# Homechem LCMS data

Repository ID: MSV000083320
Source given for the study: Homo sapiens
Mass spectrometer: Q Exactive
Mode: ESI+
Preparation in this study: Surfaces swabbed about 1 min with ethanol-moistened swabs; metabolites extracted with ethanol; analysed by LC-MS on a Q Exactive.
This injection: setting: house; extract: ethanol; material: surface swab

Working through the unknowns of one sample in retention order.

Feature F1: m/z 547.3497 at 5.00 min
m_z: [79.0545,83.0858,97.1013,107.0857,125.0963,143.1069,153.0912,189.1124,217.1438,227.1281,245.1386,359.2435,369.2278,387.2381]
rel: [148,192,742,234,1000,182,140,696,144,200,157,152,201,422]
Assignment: Likely formula C28H50O10 ([M+H]+, ion C28H51O10+).
Peaks:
79.0545 C6H7+
83.0858 C6H11+
97.1013 C7H13+
107.0857 C8H11+
125.0963 C8H13O+
143.1069 C8H15O2+
153.0912 C9H13O2+
189.1124 C9H17O4+
217.1438 C11H21O4+
227.1281 C12H19O4+
245.1386 C12H21O5+
359.2435 C19H35O6+ (loss of C9H16O4)
369.2278 C20H33O6+ (loss of C8H18O4)
387.2381 C20H35O7+ (loss of C8H16O3)

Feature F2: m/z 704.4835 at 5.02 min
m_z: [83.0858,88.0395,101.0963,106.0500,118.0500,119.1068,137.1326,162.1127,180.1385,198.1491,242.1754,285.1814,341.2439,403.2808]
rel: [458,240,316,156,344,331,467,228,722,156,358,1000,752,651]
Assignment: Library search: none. Tentative formulas, best first: C39H66N3O8+ (97% of fragment height); C37H67N3NaO8+ (100% of fragment height). Fragments with one fitting formula: 162.1127 C7H16NO3+, 137.1326 C10H17+, 119.1068 C6H15O2+, 118.0500 C4H8NO3+, 106.0500 C3H8NO3+, 101.0963 C6H13O+, 88.0395 C3H6NO2+, 83.0858 C6H11+.

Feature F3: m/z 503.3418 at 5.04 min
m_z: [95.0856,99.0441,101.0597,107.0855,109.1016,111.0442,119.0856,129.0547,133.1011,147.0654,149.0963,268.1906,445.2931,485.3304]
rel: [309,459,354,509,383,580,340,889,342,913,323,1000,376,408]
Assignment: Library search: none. Formula: undetermined. Mass differences fit H2O to 485.3304. Fragments with one fitting formula: 149.0963 C10H13O+, 147.0654 C6H11O4+, 133.1011 C10H13+, 129.0547 C6H9O3+, 119.0856 C9H11+, 111.0442 C6H7O2+, 109.1016 C8H13+, 107.0855 C8H11+, 101.0597 C5H9O2+, 99.0441 C5H7O2+, 95.0856 C7H11+.

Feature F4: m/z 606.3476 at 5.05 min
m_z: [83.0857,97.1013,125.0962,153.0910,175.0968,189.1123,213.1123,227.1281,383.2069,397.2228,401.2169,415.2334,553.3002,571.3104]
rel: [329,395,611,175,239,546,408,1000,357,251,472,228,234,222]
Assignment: Tentative composition C29H52NO12+.
Peaks:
83.0857 C6H11+
97.1013 C7H13+
125.0962 C8H13O+
153.0910 C9H13O2+
175.0968 C8H15O4+
189.1123 C9H17O4+
213.1123 C11H17O4+
227.1281 C12H19O4+
383.2069 C20H31O7+
397.2228 C21H33O7+
401.2169 C20H33O8+
415.2334 C21H35O8+ (loss of C8H17NO4)
553.3002 C29H45O10+ (loss of 2 H2O + NH3)
571.3104 C29H47O11+ (loss of H2O + NH3)

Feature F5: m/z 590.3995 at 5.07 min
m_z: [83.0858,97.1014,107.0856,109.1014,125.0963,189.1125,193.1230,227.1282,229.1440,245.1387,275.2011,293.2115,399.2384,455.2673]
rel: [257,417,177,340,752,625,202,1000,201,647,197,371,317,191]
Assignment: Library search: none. Formula: undetermined. Fragments with one fitting formula: 125.0963 C8H13O+, 109.1014 C8H13+, 107.0856 C8H11+, 97.1014 C7H13+, 83.0858 C6H11+.

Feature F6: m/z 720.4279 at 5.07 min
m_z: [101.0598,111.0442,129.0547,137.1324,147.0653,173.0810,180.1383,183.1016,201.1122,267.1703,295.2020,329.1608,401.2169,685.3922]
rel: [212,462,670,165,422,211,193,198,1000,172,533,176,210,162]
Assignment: Tentative composition C34H62N3O13+.
Peaks:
101.0598 C5H9O2+
111.0442 C6H7O2+
129.0547 C6H9O3+
137.1324 C10H17+
147.0653 C6H11O4+
173.0810 C8H13O4+
180.1383 C11H18NO+
183.1016 C10H15O3+
201.1122 C10H17O4+
267.1703 C14H23N2O3+
295.2020 C16H27N2O3+
329.1608 C16H25O7+
401.2169 C20H33O8+
685.3922 C34H57N2O12+ (loss of H2O + NH3)

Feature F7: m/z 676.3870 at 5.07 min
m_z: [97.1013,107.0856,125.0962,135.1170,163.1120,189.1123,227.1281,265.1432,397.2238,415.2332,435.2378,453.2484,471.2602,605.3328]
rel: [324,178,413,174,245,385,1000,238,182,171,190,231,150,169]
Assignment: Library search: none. Tentative formulas, best first: C40H54NO8+ (91% of fragment height). Fragments with one fitting formula: 163.1120 C11H15O+, 135.1170 C10H15+, 125.0962 C8H13O+, 107.0856 C8H11+, 97.1013 C7H13+.

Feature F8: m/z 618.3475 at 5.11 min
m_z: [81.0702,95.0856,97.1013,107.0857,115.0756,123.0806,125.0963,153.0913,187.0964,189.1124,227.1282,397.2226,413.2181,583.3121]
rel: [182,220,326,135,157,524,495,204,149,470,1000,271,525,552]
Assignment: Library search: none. Tentative formulas, best first: C30H52NO12+ (100% of fragment height). Fragments with one fitting formula: 153.0913 C9H13O2+, 125.0963 C8H13O+, 123.0806 C8H11O+, 115.0756 C6H11O2+, 107.0857 C8H11+, 97.1013 C7H13+, 95.0856 C7H11+, 81.0702 C6H9+.
